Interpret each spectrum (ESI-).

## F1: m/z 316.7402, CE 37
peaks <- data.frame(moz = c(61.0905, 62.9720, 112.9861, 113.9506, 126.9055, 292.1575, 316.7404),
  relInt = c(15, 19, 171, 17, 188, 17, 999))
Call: Reads as inorganic or metal-containing ion. tR 2529 s.

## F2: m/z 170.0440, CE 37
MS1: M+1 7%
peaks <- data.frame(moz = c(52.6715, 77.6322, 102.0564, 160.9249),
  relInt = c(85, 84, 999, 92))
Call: Likely formula C4H9NO2 ([M-H+HCOONa]-, ion C5H9NNaO4-). Another ion of the same compound would help confirm this. tR 2539 s.
Assigned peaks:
  102.0564: C4H8NO2- (CHNaO2 lost)

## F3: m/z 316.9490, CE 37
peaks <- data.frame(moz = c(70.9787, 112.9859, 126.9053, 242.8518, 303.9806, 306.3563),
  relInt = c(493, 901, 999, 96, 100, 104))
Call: Reads as inorganic or metal-containing ion. The spectrum may be mixed. tR 2541 s.

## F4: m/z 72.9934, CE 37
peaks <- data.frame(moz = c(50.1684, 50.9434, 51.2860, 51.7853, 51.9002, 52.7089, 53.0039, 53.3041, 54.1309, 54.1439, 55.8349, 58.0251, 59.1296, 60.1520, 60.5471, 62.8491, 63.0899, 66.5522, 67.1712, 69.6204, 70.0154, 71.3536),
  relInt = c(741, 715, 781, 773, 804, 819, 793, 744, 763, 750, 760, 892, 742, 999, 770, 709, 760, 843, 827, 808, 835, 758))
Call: Likely formula C2H2O3 ([M-H]-, ion C2HO3-). Much of the strong signal is not assigned to this ion. tR 2524 s.

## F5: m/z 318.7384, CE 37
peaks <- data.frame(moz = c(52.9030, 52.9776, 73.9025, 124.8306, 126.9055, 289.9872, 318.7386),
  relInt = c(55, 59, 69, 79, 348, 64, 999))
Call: Reads as inorganic or metal-containing ion. tR 2521 s.

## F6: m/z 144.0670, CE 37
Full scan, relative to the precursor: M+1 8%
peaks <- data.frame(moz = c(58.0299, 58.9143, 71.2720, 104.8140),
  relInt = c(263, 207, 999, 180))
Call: Ion formula C6H10NO3-; adduct and structure open. A better scan would help confirm this. Much of the strong signal is not assigned to this ion. tR 2537 s.

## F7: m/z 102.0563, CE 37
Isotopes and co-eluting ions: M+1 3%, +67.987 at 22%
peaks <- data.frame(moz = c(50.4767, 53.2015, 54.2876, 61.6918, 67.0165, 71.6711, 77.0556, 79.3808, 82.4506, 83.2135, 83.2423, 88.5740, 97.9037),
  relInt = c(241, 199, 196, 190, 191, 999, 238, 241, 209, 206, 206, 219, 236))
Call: Ion formula C4H8NO2-; adduct and structure open. Much of the strong signal is not assigned to this ion. tR 2533 s.

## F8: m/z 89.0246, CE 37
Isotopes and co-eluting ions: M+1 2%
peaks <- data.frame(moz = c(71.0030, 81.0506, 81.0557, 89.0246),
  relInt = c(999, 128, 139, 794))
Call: Ion formula C3H5O3-; adduct and structure open. Much of the strong signal is not assigned to this ion. tR 2531 s.

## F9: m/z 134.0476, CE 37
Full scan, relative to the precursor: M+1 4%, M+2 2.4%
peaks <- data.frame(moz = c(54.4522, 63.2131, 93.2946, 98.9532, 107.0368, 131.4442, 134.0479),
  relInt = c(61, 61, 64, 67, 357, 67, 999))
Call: Likely formula C5H5N5 ([M-H]-, ion C5H4N5-). A better scan would help confirm this. tR 2521 s.
Structure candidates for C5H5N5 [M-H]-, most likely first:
  0.16 Adenine, Nc1nc[nH]c2ncnc1-2
  0.84 not listed
Assigned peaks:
  107.0368: C4H3N4- (HCN lost)
  134.0479: C5H4N5- precursor

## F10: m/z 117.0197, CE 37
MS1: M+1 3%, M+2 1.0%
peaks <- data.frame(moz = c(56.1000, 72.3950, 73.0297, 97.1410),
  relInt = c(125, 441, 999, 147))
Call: Ion formula C4H5O4-; adduct and structure open. A better scan would help confirm this. tR 2534 s.
Assigned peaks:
  73.0297: C3H5O2- (CO2 lost)

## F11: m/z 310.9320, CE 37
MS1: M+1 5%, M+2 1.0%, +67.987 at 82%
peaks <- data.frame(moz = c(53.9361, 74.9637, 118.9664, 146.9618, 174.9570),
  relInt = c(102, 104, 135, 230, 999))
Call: Reads as inorganic or metal-containing ion. tR 2537 s.

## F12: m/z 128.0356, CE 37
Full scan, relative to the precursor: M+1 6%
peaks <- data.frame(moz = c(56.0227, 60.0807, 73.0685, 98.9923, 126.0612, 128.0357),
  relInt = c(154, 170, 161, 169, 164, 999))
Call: Tentative composition C5H6NO3-. tR 2538 s.

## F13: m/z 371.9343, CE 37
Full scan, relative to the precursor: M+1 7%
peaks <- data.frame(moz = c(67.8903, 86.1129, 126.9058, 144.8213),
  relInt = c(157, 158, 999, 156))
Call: Reads as inorganic or metal-containing ion. tR 2532 s.

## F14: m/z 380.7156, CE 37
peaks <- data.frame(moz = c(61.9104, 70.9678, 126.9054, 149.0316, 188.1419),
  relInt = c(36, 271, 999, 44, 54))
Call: Reads as inorganic or metal-containing ion. tR 2526 s.

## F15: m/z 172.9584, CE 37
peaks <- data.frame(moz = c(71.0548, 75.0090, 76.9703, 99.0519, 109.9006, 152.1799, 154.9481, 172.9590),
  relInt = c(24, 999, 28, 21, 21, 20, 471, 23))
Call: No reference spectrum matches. No confident formula. Precursor loses H2O to 154.9481. The spectrum may be mixed. tR 2516 s.

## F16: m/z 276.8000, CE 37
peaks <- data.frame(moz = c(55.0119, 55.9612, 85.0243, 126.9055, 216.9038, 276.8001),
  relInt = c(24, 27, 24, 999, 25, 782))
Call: Reads as inorganic or metal-containing ion. tR 2531 s.

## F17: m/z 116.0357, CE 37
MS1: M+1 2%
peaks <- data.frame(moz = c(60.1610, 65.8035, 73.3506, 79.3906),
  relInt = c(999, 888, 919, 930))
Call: Ion formula C4H6NO3-; adduct and structure open. A better scan would help confirm this. Much of the strong signal is not assigned to this ion. tR 2543 s.

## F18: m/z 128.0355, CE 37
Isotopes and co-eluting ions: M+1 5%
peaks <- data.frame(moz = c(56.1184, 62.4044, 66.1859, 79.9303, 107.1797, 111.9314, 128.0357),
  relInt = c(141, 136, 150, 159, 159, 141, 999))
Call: Ion formula C5H6NO3-; adduct and structure open. A better scan would help confirm this. tR 2512 s.

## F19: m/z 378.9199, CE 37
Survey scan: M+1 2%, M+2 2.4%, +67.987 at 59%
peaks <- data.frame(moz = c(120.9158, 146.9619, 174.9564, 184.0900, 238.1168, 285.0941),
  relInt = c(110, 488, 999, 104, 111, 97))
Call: Reads as inorganic or metal-containing ion. tR 2541 s.

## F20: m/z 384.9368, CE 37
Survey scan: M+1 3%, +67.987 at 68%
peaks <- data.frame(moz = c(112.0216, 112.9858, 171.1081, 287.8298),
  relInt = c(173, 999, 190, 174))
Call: Reads as inorganic or metal-containing ion. tR 2544 s.

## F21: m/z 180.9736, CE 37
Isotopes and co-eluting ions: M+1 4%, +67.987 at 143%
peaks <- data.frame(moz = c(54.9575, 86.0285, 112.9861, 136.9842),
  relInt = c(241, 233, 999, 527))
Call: Reads as inorganic or metal-containing ion. tR 2535 s.

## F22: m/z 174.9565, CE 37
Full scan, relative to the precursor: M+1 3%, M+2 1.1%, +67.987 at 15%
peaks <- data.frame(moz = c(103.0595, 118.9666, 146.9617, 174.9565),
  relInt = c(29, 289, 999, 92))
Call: Reads as inorganic or metal-containing ion. tR 2538 s.

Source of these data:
Organism or sample type: Mus musculus
Acquired on: Thermo Q Exactive Plus Orbitrap
Preparation in this study: Hepatocytes extracted on dry ice with 80:20 methanol:water, dried, reconstituted in acetonitrile:methanol:water; mixed mode HILICpak VT50 2D column, Q Exactive Plus, negative ESI, full MS 65-975 m/z.
Time: 60 min after glutamine
Material: primary hepatocytes
Treatment: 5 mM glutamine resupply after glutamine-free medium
Genotype: wild type
This injection: chromatography: Other; HILICpak VT50 2D column (150 mm x 2.0 mm, 5 µm particle size, Shodex, Japan)
Study: GLS2KO vs WT mouse hepatocytes
Repository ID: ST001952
